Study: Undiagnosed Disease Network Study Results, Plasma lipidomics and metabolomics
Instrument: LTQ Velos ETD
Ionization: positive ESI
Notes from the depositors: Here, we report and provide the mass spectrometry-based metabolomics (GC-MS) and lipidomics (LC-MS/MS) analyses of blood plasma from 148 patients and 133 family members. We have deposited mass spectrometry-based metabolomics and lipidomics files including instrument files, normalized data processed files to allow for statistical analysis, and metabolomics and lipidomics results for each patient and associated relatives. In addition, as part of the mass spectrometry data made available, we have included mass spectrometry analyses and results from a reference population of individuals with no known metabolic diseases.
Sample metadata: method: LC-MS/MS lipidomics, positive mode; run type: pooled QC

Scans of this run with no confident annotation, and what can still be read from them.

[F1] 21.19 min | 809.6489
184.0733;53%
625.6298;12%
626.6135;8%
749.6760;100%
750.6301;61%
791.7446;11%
Ion formula probably C47H90N2O6P+. A better scan would help confirm this. Confidence 0.71.
Assigned peaks: m/z 184.0733 C5H15NO4P+; m/z 750.6301 C46H87O5P+•

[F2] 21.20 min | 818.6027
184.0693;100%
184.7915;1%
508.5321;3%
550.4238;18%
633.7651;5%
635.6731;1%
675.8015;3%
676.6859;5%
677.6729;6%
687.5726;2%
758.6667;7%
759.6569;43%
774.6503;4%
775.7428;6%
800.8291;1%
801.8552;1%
Composition C48H85NO7P+; not identified further.

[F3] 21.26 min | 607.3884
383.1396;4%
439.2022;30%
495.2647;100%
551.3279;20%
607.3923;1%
Ion C38H56O4P+, likely [M+H]+ of C38H55O4P; structure open. Likely class: Organic phosphoric acids and derivatives. Confidence 0.88.
Structure candidates for C38H55O4P [M+H]+, most likely first: CC(C)(C)c1ccc(OP(=O)(Oc2ccc(C(C)(C)C)cc2C(C)(C)C)Oc2ccc(C(C)(C)C)cc2C(C)(C)C)cc1 (in silico): 0.16; (2-tert-butylphenyl) bis(2,4-ditert-butylphenyl) phosphate, CC(C)(C)c1ccc(OP(=O)(Oc2ccccc2C(C)(C)C)Oc2ccc(C(C)(C)C)cc2C(C)(C)C)c(C(C)(C)C)c1: 0.04; other: 0.80
Assigned peaks: m/z 439.2022 C26H32O4P+ (C12H24 lost); m/z 495.2647 C30H40O4P+ (C8H16 lost); m/z 551.3279 C34H48O4P+ (C4H8 lost); m/z 607.3923 C38H56O4P+ (precursor)
